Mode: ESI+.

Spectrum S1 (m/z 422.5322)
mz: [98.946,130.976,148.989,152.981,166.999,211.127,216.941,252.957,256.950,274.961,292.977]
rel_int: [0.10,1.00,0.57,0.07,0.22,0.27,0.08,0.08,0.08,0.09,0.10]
Likely inorganic or metal-containing ion. Estimated probability 0.80. Observed at 0.2 min.

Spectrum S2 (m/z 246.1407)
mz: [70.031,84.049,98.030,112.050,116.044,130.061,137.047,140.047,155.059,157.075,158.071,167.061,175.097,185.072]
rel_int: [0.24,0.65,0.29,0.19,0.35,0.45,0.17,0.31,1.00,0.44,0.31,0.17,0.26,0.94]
Not annotated. Observed at 0.2 min.

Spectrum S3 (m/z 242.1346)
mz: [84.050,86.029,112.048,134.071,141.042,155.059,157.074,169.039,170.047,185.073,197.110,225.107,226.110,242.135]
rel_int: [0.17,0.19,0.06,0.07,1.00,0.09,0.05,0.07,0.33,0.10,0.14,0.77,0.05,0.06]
Mass differences fit NH3 to 225.107. Observed at 0.2 min.

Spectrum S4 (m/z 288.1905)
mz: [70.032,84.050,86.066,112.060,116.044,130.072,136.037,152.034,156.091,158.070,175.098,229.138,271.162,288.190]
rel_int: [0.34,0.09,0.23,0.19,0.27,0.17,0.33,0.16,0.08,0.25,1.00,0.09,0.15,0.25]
Mass differences fit NH3 to 271.162. Observed at 0.3 min.

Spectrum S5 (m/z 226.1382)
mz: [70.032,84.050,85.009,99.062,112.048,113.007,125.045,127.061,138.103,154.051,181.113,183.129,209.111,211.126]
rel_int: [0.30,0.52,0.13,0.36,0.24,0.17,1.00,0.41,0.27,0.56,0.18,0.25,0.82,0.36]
Mass differences fit NH3 to 209.111. Observed at 0.4 min.

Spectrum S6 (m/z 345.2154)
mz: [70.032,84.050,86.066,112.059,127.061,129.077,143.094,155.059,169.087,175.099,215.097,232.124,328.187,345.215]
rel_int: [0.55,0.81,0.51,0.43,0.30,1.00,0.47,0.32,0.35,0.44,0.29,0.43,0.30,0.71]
Mass differences fit NH3 to 328.187. By mass alone: 169.087 C9H13O3+. Observed at 0.4 min.

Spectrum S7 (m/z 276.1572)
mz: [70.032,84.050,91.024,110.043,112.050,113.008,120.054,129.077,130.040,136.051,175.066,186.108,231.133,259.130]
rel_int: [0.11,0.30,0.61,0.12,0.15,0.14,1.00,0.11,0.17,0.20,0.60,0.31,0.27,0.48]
Mass differences fit NH3 to 259.130. Observed at 0.6 min.

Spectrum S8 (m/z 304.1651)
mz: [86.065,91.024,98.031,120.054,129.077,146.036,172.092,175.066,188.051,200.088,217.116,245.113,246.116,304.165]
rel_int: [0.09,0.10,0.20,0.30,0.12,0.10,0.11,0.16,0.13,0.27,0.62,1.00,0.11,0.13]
Likely magnesium adduct ion: MgC14H29O3Cl+. Estimated probability 0.91. Observed at 0.8 min.

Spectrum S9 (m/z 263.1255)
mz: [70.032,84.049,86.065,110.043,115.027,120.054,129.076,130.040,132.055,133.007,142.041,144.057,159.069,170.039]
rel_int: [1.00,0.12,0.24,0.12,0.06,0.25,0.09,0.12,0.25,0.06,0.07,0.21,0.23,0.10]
By mass alone: 132.055 C7H6N3+, 130.040 C7H4N3+. Observed at 0.9 min.

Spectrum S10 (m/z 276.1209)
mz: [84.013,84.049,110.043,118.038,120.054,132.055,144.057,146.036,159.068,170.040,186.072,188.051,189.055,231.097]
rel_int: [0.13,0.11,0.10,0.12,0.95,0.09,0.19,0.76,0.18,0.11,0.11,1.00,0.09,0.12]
By mass alone: 132.055 C7H6N3+. Observed at 1.1 min.

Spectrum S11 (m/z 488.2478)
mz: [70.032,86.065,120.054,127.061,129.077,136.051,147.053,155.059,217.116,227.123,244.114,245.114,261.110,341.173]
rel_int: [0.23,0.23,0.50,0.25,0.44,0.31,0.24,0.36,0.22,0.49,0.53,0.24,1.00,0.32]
Unknown. Observed at 1.8 min.

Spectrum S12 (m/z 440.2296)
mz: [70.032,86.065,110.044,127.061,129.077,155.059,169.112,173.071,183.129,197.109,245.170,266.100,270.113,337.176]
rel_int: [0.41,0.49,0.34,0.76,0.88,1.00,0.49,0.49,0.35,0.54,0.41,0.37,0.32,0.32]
Unknown. Observed at 1.8 min.

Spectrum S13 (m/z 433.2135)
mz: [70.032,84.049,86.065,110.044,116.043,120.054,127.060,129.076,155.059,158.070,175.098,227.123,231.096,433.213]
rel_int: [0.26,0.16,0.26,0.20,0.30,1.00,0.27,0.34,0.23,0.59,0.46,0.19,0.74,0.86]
Unknown. Observed at 1.9 min.

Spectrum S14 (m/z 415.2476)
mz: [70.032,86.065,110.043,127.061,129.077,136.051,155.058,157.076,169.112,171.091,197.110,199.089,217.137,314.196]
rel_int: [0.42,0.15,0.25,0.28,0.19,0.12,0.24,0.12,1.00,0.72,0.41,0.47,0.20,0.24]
By mass alone: 171.091 C11H11N2+, 157.076 C10H9N2+. Observed at 2.0 min.

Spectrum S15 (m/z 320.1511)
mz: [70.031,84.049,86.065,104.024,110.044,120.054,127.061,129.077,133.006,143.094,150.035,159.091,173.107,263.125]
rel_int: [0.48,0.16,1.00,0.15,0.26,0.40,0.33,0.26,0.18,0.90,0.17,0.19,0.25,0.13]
By mass alone: 173.107 C11H13N2+, 159.091 C10H11N2+. Possible markers: 159.091 (tryptophan immonium). Observed at 2.2 min.

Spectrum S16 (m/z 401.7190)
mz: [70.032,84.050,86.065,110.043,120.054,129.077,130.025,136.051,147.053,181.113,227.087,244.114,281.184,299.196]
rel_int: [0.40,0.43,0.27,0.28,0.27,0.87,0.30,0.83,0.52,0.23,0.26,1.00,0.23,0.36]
Unknown. Observed at 2.3 min.

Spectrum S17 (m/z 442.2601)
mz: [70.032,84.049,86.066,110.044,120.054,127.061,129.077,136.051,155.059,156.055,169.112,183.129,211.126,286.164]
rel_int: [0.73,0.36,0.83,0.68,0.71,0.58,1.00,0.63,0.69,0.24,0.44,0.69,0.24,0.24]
By mass alone: 156.055 C9H6N3+. Observed at 2.5 min.

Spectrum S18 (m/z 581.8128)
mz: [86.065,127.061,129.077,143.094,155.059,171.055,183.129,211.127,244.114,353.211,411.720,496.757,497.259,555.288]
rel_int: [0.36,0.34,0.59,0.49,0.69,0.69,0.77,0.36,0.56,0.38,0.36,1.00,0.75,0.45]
Not annotated. Observed at 2.6 min.

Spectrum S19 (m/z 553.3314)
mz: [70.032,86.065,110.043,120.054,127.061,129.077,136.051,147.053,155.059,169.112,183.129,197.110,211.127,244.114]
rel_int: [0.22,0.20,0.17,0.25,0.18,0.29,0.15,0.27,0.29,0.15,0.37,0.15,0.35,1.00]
No annotation. Observed at 2.6 min.

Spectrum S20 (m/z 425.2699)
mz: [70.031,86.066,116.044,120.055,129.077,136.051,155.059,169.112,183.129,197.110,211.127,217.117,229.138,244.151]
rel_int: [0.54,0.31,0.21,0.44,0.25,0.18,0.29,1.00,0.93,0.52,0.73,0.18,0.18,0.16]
Unknown. Observed at 2.8 min.

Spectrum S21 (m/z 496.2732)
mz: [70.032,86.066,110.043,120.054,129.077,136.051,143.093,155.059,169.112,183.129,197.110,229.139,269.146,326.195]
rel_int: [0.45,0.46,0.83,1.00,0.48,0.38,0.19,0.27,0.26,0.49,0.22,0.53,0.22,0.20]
No confident match or formula. Observed at 2.9 min.

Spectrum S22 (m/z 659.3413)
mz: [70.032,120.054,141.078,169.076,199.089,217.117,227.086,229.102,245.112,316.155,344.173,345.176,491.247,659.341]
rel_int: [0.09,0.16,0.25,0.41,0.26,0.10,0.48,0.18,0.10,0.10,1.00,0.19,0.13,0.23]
Tentative composition C32H47N6O9+. The call may need more than this one scan. Estimated probability 0.68. Observed at 3.0 min.
Structure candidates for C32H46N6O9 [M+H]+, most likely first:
- CC(N)C(=O)N1CCCC1C(=O)NC(Cc1ccccc1)C(=O)N1CCCC1C(=O)NC(CCC(=O)O)C(=O)NC(C(=O)O)C(C)C (in silico), p=15%
- none of these, p=85%
Annotated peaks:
- 659.341 C32H47N6O9+ precursor
- 491.247 C19H35N6O9+ (C13H12 lost)
- 344.173 C17H22N5O3+
- 245.112 C8H15N5O4+•
- 169.076 C11H9N2+

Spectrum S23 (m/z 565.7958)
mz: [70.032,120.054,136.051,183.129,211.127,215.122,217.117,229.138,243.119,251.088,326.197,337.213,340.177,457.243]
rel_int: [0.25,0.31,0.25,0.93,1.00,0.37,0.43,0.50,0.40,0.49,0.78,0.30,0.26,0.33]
No confident match or formula. Observed at 3.1 min.

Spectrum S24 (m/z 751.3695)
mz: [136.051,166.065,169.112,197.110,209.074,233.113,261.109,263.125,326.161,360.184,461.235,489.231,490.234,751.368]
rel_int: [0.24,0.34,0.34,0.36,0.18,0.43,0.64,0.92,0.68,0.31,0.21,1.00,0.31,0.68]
Tentative composition C38H51N6O10+. The call may need more than this one scan. Estimated probability 0.66. Observed at 3.1 min.
Structure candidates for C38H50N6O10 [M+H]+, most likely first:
- CC(C)C(NC(=O)C1CCCN1C(=O)C(N)Cc1ccc(O)cc1)C(=O)NC(CCC(=O)O)C(=O)N1CCCC1C(=O)NC(Cc1ccccc1)C(=O)O, p=49%
- none of these, p=51%
Annotated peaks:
- 751.368 C38H51N6O10+ precursor
- 489.231 C19H33N6O9+
- 461.235 C18H33N6O8+
- 263.125 C11H15N6O2+
- 233.113 C9H17N2O5+
- 166.065 C12H8N+

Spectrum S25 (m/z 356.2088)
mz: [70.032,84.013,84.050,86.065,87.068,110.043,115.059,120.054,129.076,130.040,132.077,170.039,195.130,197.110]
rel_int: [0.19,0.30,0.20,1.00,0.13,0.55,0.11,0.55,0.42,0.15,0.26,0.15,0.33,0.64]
Unassigned. Observed at 3.2 min.

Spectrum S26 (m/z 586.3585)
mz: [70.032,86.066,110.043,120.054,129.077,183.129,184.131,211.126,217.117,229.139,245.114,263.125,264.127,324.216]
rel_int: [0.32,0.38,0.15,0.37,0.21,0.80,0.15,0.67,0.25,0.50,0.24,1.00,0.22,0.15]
Not annotated. Observed at 3.5 min.

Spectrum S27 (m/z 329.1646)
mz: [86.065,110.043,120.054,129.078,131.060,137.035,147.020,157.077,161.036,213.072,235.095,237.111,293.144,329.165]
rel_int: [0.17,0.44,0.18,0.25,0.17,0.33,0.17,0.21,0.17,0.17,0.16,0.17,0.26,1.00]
By mass alone: 131.060 C8H7N2+. Observed at 3.6 min.

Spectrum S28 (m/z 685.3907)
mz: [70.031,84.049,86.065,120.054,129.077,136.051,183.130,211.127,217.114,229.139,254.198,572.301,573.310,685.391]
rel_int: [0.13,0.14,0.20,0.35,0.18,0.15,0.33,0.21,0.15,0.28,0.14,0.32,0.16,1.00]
No annotation. Observed at 3.7 min.

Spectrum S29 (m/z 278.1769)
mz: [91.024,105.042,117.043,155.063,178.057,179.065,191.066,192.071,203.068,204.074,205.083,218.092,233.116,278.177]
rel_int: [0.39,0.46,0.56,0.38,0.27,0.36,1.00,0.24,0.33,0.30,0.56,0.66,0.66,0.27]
Not annotated. Observed at 3.8 min.

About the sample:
Species: Paenibacillus
Acquired on: impact HD
Study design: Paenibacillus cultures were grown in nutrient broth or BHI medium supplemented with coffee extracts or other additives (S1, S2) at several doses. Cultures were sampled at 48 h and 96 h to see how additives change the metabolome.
Time: 48 h
Treatment: coffee extract
Medium: Nutrient Broth
Material: bacterial culture extract
Project: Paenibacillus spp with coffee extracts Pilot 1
